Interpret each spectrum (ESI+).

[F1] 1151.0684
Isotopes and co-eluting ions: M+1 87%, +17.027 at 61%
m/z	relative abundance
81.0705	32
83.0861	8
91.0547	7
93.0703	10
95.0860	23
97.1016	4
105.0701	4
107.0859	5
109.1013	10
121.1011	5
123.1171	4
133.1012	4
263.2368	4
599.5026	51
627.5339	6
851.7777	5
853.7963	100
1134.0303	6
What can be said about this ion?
Tentative composition C75H140NO6+. RT = 17.9 min Collision energy 40.

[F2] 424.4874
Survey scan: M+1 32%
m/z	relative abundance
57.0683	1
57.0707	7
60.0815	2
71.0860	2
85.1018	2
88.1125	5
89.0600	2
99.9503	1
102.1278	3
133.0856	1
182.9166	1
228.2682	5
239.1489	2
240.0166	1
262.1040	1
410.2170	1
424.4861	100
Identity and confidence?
Tentative composition C29H62N+. Confidence 0.77. RT = 18.0 min Collision energy 40.
Candidates, with the chance of each: 0.08 N-methyl-N-tetradecyltetradecan-1-amine, CCCCCCCCCCCCCCN(C)CCCCCCCCCCCCCC as [M+H]+; 0.05 CCCCCCCCCCCCCC[N+](C)(CC)CCCCCCCCCCCC as [M]+ (in silico); 0.87 none of these
Peak assignments: 424.4861: C29H62N+ (precursor); 228.2682: C15H34N+ (C14H28 lost); 102.1278: C6H16N+; 88.1125: C5H14N+; 85.1018: C6H13+; 71.0860: C5H11+; 60.0815: C3H10N+; 57.0707: C4H9+

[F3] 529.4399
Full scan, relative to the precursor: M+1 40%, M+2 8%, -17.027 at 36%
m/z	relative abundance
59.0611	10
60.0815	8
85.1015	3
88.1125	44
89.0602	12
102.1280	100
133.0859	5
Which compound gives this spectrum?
Small ions: 102.1280 C6H16N+, 89.0602 C4H9O2+, 88.1125 C5H14N+, 60.0815 C3H10N+, 59.0611 C2H7N2+. Tentative formulas, best first: C30H61N2O3S+ (score 0.19, explains 75%). RT = 18.0 min Collision energy 40.

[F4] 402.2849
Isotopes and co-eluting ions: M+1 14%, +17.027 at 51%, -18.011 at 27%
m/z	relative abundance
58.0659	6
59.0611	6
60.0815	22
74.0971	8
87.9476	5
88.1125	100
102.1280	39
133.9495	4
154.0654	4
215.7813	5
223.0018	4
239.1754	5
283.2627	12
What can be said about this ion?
Tentative composition C21H40NO6+. Confidence 0.72. RT = 18.0 min Collision energy 40.
Peak assignments: 283.2627: C18H35O2+ (C3H5NO4 lost); 154.0654: C11H8N+; 102.1280: C6H16N+; 88.1125: C5H14N+; 74.0971: C4H12N+; 60.0815: C3H10N+; 58.0659: C3H8N+

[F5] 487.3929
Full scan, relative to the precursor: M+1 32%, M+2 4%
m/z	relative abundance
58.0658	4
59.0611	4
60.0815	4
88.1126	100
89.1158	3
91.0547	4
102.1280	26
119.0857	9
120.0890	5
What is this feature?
Tentative formulas, best first: C27H55N2O3S+ (score 0.56, explains 84%). The first would be C27H54N2O3S as [M+H]+. If C27H55N2O3S+: assigned ions: 119.0857 C9H11+, 102.1280 C6H16N+, 88.1126 C5H14N+, 59.0611 C2H7N2+. RT = 18.0 min Collision energy 40.

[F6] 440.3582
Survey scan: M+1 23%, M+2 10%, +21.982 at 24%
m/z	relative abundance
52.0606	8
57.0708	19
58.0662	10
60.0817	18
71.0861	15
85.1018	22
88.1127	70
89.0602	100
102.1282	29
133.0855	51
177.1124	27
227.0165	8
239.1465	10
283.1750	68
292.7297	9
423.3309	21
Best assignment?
Tentative composition C22H50NO7+. Confidence 0.87. RT = 18.0 min Collision energy 40.
Peak assignments: 423.3309: C22H47O7+ (NH3 lost); 283.1750: C12H27O7+ (C10H23N lost); 177.1124: C8H17O4+; 133.0855: C6H13O3+; 89.0602: C4H9O2+; 85.1018: C6H13+; 71.0861: C5H11+; 57.0708: C4H9+

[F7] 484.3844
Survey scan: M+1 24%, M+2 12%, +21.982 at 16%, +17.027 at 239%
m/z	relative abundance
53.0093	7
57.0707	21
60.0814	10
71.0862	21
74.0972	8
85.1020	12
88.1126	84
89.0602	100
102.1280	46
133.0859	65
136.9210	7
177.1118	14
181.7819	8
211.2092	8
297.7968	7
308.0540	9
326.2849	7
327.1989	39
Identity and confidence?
Tentative composition C24H54NO8+. Confidence 0.85. RT = 18.1 min Collision energy 40.
Peak assignments: 177.1118: C8H17O4+; 133.0859: C6H13O3+; 89.0602: C4H9O2+; 85.1020: C6H13+; 71.0862: C5H11+; 57.0707: C4H9+

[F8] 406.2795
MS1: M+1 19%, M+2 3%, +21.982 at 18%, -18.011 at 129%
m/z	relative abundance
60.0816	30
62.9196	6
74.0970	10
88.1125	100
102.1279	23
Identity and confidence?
Small ions: 102.1279 C6H16N+, 88.1125 C5H14N+, 74.0970 C4H12N+, 60.0816 C3H10N+. Tentative formulas, best first: C20H40NO7+ (score 0.88, explains 90%). RT = 18.1 min Collision energy 40.

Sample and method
Organism or sample type: Mus musculus
Acquired on: Thermo Q Exactive Plus Orbitrap
This injection: material: heart; treatment: sham surgery (control); time: 3 days post-surgery; genotype: Fgf21 floxed control (wild type); method: positive ion mode, reversed phase C18; surgery: Sham
Study: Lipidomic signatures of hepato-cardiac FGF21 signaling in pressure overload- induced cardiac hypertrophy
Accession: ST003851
